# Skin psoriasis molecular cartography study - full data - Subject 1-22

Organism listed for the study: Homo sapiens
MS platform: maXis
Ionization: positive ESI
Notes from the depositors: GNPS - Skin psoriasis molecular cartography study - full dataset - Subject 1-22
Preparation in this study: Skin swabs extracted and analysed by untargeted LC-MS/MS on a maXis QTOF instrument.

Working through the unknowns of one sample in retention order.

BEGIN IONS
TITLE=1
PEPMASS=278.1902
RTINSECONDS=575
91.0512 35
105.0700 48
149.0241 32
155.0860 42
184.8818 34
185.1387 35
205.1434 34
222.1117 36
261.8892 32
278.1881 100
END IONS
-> Best ion formula, uncertain: C20H24N+. Much of the strong signal is not assigned to this ion.

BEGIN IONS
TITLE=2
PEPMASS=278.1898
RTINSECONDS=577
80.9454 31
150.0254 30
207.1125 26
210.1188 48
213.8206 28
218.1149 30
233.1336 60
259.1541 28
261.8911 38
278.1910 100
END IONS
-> Best ion formula, uncertain: C20H24N+. Much of the strong signal is not assigned to this ion.

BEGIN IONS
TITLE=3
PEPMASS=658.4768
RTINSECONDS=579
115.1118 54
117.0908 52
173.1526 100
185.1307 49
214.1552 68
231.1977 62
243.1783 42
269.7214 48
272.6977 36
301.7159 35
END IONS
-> No formula scored well. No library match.

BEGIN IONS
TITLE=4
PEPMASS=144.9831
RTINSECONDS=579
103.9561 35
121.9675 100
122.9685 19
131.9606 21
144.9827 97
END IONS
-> Best ion formula, uncertain: C5H2N2NaS+. A better scan would help confirm this. Much of the strong signal is not assigned to this ion.

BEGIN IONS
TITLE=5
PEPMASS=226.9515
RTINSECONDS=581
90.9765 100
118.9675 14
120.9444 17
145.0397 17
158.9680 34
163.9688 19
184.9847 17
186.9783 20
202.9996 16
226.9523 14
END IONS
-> Likely salt cluster ion: C3HO4F3Na3+. A better scan would help confirm this.

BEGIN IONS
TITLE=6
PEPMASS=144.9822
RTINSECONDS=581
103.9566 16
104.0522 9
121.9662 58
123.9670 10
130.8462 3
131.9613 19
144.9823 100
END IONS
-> Best ion formula, uncertain: C5H2N2NaS+. A better scan would help confirm this.

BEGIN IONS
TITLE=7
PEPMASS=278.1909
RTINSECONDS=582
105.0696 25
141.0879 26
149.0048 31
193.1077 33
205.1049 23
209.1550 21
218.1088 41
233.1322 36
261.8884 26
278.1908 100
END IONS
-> Best ion formula, uncertain: C20H24N+.

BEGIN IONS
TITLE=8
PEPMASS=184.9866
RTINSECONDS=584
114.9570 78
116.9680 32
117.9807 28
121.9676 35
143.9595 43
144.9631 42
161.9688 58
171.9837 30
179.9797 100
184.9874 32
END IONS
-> Reads as inorganic or metal-containing ion. A better scan would help confirm this.

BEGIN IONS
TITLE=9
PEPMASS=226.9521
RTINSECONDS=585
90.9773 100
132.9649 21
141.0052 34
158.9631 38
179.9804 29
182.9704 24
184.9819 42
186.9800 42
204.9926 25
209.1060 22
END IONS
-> Reads as inorganic or metal-containing ion. A better scan would help confirm this.

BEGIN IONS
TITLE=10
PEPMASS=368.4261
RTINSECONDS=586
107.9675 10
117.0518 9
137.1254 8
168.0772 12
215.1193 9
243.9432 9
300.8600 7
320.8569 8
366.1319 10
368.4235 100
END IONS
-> Best ion formula, uncertain: C25H54N+. A better scan would help confirm this.

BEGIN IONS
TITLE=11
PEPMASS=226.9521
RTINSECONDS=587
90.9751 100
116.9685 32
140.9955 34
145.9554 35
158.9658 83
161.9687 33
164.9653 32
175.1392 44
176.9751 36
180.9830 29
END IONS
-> Reads as inorganic or metal-containing ion. A better scan would help confirm this.

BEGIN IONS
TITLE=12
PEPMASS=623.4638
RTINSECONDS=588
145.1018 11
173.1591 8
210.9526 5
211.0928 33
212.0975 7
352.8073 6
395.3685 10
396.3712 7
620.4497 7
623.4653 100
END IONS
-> Best ion formula, uncertain: C38H64NaO5+. This ion alone may not settle the call.

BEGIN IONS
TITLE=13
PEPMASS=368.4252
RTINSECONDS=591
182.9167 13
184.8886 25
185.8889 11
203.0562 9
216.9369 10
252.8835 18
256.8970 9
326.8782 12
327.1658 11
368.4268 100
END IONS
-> Best ion formula, uncertain: C25H54N+. A better scan would help confirm this.

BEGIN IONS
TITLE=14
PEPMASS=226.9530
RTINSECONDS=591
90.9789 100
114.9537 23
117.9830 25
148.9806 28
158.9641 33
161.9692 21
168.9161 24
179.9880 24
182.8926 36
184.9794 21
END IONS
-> Reads as inorganic or metal-containing ion. A better scan would help confirm this.

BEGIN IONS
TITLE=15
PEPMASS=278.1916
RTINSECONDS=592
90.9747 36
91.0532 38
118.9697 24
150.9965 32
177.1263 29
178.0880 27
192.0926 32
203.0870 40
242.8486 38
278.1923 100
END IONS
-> Best ion formula, uncertain: C20H24N+. A better scan would help confirm this.

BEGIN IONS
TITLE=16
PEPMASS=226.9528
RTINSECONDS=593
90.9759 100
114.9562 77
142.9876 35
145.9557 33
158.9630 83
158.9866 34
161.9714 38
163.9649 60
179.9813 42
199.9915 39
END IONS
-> Reads as inorganic or metal-containing ion. A better scan would help confirm this.

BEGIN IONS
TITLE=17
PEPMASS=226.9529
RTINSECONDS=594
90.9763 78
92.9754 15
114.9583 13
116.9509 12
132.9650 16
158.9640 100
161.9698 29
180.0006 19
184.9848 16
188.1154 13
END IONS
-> Likely salt cluster ion: C3HO4F3Na3+. A better scan would help confirm this.

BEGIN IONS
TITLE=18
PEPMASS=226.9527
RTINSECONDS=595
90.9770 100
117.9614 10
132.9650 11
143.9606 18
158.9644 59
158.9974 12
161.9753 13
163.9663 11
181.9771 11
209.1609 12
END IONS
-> Likely salt cluster ion: C3HO4F3Na3+. A better scan would help confirm this.

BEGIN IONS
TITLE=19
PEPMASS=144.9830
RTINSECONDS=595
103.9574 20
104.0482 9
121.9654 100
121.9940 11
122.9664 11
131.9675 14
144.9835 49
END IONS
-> Best ion formula, uncertain: C5H2N2NaS+. A better scan would help confirm this. Much of the strong signal is not assigned to this ion.

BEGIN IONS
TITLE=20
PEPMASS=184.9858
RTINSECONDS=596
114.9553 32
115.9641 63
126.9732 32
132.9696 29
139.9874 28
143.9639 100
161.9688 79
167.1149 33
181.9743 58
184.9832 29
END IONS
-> Reads as inorganic or metal-containing ion. A better scan would help confirm this.

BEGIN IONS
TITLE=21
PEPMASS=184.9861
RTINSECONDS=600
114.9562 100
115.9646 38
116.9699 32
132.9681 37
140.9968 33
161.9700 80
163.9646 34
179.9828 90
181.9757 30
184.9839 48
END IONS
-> Reads as inorganic or metal-containing ion. A better scan would help confirm this.

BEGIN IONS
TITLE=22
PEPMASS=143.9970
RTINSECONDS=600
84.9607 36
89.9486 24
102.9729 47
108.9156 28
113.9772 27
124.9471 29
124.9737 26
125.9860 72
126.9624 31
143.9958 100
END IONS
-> Reads as inorganic or metal-containing ion. A better scan would help confirm this.
